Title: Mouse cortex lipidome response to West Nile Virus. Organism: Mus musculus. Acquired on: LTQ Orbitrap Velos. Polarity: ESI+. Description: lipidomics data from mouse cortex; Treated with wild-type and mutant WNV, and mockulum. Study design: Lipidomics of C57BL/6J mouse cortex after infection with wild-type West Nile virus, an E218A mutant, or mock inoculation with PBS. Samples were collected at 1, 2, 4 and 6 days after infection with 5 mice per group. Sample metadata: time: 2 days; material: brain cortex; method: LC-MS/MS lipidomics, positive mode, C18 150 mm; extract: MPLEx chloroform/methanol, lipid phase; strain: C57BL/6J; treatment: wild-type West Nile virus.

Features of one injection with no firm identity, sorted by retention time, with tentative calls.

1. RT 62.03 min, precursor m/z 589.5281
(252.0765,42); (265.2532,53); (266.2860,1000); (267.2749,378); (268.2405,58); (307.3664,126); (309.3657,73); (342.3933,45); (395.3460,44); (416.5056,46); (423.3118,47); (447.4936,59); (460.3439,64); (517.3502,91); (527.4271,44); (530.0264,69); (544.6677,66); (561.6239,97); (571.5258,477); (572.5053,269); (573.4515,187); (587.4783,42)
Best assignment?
Tentative composition C37H69N2O3+. Another ion of the same compound would help confirm this.

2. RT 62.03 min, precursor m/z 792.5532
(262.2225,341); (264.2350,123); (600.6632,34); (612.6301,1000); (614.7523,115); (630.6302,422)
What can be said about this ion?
Tentative composition C45H79NO8P+. This scan alone may not settle the call. Much of the strong signal is not assigned to this ion.

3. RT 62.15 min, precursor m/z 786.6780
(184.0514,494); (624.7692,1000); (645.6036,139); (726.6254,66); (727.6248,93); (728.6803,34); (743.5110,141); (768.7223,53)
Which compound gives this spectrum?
Tentative composition C46H92NO8+. This scan alone may not settle the call. Much of the strong signal is not assigned to this ion.

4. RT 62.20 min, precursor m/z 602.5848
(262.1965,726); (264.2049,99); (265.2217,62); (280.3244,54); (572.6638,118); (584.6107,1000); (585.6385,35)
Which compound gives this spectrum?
The ion is C40H76NO2+. This scan alone may not settle the call. Much of the strong signal is not assigned to this ion.

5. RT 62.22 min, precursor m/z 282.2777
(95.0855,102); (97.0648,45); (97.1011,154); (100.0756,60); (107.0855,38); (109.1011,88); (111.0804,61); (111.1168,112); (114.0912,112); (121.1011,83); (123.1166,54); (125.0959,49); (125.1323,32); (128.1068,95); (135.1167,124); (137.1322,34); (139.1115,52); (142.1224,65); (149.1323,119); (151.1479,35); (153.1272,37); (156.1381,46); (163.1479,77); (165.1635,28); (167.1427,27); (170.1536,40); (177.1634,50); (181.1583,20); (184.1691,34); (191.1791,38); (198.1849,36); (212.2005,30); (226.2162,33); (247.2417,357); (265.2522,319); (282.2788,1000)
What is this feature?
Tentatively the lipid FA 18:1 amide (C18H35NO, [M+H]+).
Peak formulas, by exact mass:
95.0855: C7H11+ (loss of C11H25NO)
97.0648: C6H9O+ (loss of C12H27N)
97.1011: C7H13+ (loss of C11H23NO)
100.0756: C5H10NO+ (loss of C13H26)
107.0855: C8H11+ (loss of C10H25NO)
109.1011: C8H13+ (loss of C10H23NO)
111.0804: C7H11O+ (loss of C11H25N)
111.1168: C8H15+ (loss of C10H21NO)
114.0912: C6H12NO+ (loss of C12H24)
121.1011: C9H13+ (loss of C9H23NO)
123.1166: C9H15+ (loss of C9H21NO)
125.0959: C8H13O+ (loss of C10H23N)
125.1323: C9H17+ (loss of C9H19NO)
128.1068: C7H14NO+ (loss of C11H22)
135.1167: C10H15+ (loss of C8H21NO)
137.1322: C10H17+ (loss of C8H19NO)
139.1115: C9H15O+ (loss of C9H21N)
142.1224: C8H16NO+ (loss of C10H20)
149.1323: C11H17+ (loss of C7H19NO)
151.1479: C11H19+ (loss of C7H17NO)
153.1272: C10H17O+ (loss of C8H19N)
156.1381: C9H18NO+ (loss of C9H18)
165.1635: C12H21+ (loss of C6H15NO)
167.1427: C11H19O+ (loss of C7H17N)
170.1536: C10H20NO+ (loss of C8H16)
181.1583: C12H21O+ (loss of C6H15N)
184.1691: C11H22NO+ (loss of C7H14)
198.1849: C12H24NO+ (loss of C6H12)
212.2005: C13H26NO+ (loss of C5H10)
226.2162: C14H28NO+ (loss of C4H8)
247.2417: C18H31+ (loss of H2O + NH3)
265.2522: C18H33O+ (loss of NH3)
282.2788: C18H36NO+ precursor

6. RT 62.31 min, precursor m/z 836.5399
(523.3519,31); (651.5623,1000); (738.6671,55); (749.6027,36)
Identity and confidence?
The ion is C46H79NO10P+. Class: Glycerophospholipids. This scan alone may not settle the call.

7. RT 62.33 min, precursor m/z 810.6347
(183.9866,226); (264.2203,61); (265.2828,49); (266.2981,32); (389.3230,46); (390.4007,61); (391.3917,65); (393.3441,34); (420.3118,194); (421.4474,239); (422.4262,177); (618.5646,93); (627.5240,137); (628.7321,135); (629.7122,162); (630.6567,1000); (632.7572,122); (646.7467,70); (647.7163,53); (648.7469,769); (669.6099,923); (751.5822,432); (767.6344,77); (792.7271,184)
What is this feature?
Tentative composition C47H89NO7P+.

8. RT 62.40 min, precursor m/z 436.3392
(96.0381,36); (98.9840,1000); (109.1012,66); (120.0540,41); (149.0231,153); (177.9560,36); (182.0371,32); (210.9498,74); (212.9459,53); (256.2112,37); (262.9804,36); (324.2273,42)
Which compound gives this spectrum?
Tentative composition C26H46NO4+. Much of the strong signal is not assigned to this ion.

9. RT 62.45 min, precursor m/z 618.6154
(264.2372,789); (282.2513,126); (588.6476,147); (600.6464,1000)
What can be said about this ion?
The ion is C41H80NO2+. This scan alone may not settle the call. Much of the strong signal is not assigned to this ion.

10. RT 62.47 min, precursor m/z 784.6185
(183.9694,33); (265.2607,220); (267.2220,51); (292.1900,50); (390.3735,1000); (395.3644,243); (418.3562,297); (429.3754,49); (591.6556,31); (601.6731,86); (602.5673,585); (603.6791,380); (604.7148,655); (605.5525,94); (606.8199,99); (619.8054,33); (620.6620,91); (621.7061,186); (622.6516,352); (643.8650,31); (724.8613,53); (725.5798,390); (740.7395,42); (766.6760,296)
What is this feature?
Tentatively the lipid PC 37:1 (C45H88NO8P, [M+H-H2O]+).
Peak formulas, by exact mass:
292.1900: C17H26NO3+
390.3735: C26H48NO+
602.5673: C43H72N+ (loss of C2H15O7P)
603.6791: C43H87+ (loss of C2NO7P)
725.5798: C43H82O6P+ (loss of C2H5NO)

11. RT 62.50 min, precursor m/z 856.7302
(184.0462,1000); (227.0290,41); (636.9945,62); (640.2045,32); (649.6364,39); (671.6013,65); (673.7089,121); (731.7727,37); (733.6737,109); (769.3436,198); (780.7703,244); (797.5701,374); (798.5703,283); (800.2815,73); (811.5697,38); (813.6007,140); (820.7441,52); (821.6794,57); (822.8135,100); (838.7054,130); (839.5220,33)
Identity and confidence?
Tentative composition C54H98NO6+. This scan alone may not settle the call.

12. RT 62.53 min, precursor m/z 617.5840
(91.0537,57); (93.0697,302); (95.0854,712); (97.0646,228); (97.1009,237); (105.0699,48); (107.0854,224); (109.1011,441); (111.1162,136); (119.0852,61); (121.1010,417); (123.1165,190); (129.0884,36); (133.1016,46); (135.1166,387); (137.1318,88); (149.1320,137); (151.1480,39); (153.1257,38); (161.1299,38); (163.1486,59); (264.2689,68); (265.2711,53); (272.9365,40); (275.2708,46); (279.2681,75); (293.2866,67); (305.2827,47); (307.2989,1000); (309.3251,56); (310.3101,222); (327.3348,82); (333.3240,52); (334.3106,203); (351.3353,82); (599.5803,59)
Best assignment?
Tentative formulas, best first: C41H77O3+ 0.88. The first would be C41H76O3 as [M+H]+. Under C41H77O3+: peaks explained: 307.2989 C21H39O+, 305.2827 C21H37O+, 279.2681 C19H35O+, 163.1486 C12H19+, 149.1320 C11H17+, 137.1318 C10H17+, 135.1166 C10H15+, 133.1016 C10H13+, 123.1165 C9H15+, 121.1010 C9H13+, 119.0852 C9H11+, 111.1162 C8H15+, 109.1011 C8H13+, 107.0854 C8H11+, 105.0699 C8H9+, 97.1009 C7H13+, 97.0646 C6H9O+, 95.0854 C7H11+, 93.0697 C7H9+, 91.0537 C7H7+. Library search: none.

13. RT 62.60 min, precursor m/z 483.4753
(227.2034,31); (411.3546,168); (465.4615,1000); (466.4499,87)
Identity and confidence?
The ion is C31H63O3+. This scan alone may not settle the call.

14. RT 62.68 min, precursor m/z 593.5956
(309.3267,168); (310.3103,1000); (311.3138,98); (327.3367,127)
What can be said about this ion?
[M+H]+ of C38H76N2O2; probably CCCCCCCCCCCCCCCCCC(=O)NCCNC(=O)CCCCCCCCCCCCCCCCC or a near isomer. Class: Fatty Acyls.
Peak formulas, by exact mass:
309.3267: C20H41N2+
310.3103: C20H40NO+
327.3367: C20H43N2O+
Candidates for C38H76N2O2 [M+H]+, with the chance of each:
CCCCCCCCCCCCCCCCCC(=O)NCCNC(=O)CCCCCCCCCCCCCCCCC, p=0.75
none of these, p=0.25

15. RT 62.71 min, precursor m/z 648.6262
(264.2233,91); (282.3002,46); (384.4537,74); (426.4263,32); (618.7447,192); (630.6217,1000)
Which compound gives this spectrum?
Tentative composition C42H82NO3+.

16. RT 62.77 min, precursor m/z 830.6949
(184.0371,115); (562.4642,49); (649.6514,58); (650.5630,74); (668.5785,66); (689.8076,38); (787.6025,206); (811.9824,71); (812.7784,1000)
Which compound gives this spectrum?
Tentative composition C48H97NO7P+. This scan alone may not settle the call. Much of the strong signal is not assigned to this ion.
